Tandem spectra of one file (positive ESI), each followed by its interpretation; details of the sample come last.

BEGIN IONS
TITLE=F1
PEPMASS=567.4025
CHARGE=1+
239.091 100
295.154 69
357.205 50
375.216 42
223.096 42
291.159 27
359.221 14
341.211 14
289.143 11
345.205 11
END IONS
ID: Tentatively Furoadhyperforin B, CCC(C)C(=O)C12C(=O)C3=C(OC(C(C)(C)O)C3)C(CC=C(C)C)(CC(CC=C(C)C)C1(C)CCC=C(C)C)C2=O or a related isomer (C36H54O5, [M+H]+). Likely class: Prenol lipids. Confidence 0.52. Retention time: 12.8 min.
Peak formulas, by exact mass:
375.216 C22H31O5+
359.221 C22H31O4+
357.205 C22H29O4+
345.205 C21H29O4+
341.211 C22H29O3+
295.154 C16H23O5+
291.159 C17H23O4+
289.143 C17H21O4+
239.091 C12H15O5+
223.096 C12H15O4+

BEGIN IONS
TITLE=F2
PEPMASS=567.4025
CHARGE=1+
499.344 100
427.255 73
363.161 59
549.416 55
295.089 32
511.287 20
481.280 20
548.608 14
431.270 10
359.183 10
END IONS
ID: Tentative composition C36H55O5+. A better scan would help confirm this. Much of the strong signal is not assigned to this ion. Retention time: 12.8 min.

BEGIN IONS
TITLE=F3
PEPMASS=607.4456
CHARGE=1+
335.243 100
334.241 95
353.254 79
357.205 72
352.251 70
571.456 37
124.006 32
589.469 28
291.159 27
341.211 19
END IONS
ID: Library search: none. No formula scored well. Retention time: 12.8 min.

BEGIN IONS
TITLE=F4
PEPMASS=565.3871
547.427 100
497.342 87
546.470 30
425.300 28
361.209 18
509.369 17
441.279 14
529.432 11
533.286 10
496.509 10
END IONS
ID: Composition C36H53O5+; not identified further. A better scan would help confirm this. Much of the strong signal is not assigned to this ion. Retention time: 12.8 min.

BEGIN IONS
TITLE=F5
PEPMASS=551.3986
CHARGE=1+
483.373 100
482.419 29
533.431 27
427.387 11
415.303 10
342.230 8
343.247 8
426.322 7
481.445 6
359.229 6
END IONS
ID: Tentative composition C36H53O4+. What was isolated is the M+2 isotope of that ion. Retention time: 12.9 min.

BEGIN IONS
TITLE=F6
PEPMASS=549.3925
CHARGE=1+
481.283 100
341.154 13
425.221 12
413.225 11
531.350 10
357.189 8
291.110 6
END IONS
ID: Tentative composition C36H53O4+. A better scan would help confirm this. Much of the strong signal is not assigned to this ion. Retention time: 12.9 min.

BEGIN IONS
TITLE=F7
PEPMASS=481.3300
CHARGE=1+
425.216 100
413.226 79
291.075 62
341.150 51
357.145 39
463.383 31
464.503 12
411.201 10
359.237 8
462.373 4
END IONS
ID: Tentative composition C31H45O4+. A better scan would help confirm this. Much of the strong signal is not assigned to this ion. Retention time: 12.9 min.

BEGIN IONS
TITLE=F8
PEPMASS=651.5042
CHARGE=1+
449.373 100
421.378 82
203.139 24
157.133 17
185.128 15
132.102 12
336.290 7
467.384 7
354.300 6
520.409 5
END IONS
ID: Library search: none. No formula scored well. Low-mass fragments fit 157.133 C8H17N2O+, 132.102 C6H14NO2+. Retention time: 12.9 min.

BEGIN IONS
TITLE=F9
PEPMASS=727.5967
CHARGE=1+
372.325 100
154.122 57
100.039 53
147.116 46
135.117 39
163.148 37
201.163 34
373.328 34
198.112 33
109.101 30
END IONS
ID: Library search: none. Tentative formulas, best first: C45H79N2O5+ 0.28. Low-mass fragments fit 163.148 C12H19+, 154.122 C9H16NO+, 147.116 C11H15+, 135.117 C10H15+, 109.101 C8H13+, 100.039 C4H6NO2+. Retention time: 12.9 min.

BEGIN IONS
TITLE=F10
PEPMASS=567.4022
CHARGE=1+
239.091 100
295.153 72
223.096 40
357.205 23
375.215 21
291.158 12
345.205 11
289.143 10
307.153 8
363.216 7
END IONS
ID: Tentatively Furoadhyperforin B, CCC(C)C(=O)C12C(=O)C3=C(OC(C(C)(C)O)C3)C(CC=C(C)C)(CC(CC=C(C)C)C1(C)CCC=C(C)C)C2=O or a related isomer (C36H54O5, [M+H]+). Likely class: Prenol lipids. Confidence 0.52. Retention time: 12.9 min.
Peak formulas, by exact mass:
375.215 C22H31O5+
363.216 C21H31O5+
357.205 C22H29O4+
345.205 C21H29O4+
307.153 C17H23O5+
295.153 C16H23O5+
291.158 C17H23O4+
289.143 C17H21O4+
239.091 C12H15O5+
223.096 C12H15O4+

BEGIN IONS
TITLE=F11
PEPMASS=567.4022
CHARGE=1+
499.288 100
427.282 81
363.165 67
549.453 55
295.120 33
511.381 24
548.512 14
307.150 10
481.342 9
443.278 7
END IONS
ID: Composition C36H55O5+; not identified further. A better scan would help confirm this. Much of the strong signal is not assigned to this ion. Retention time: 12.9 min.

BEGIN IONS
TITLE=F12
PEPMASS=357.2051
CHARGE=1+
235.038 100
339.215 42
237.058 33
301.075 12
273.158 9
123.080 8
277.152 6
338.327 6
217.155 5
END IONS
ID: Composition C22H29O4+; not identified further. A better scan would help confirm this. Much of the strong signal is not assigned to this ion. Retention time: 12.9 min.

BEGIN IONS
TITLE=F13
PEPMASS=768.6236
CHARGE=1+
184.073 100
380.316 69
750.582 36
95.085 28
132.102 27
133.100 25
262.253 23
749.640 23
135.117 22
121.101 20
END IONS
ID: Likely the lipid PE O-40:2 (C45H88NO7P, [M+H-H2O]+). Confidence 0.74. Retention time: 12.9 min.
Peak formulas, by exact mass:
380.316 C23H42NO3+
262.253 C18H32N+
184.073 C5H15NO4P+
135.117 C10H15+
133.100 C10H13+
132.102 C6H14NO2+
121.101 C9H13+
95.085 C7H11+

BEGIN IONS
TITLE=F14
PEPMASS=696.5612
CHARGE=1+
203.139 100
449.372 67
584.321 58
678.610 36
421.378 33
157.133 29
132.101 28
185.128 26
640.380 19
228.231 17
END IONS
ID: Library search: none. No formula scored well. Low-mass fragments fit 157.133 C8H17N2O+, 132.101 C6H14NO2+. Retention time: 13.0 min.

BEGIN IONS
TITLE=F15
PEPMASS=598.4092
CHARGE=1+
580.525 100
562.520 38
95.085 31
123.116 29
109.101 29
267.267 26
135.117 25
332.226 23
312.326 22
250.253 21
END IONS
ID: Tentative composition C36H56NO6+. Retention time: 13.0 min.

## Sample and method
Source given for the study: soil microbial community
Instrument: LTQ Orbitrap Velos Pro
Material: arid grassland soil
Time: 180 min after wet-up
Method: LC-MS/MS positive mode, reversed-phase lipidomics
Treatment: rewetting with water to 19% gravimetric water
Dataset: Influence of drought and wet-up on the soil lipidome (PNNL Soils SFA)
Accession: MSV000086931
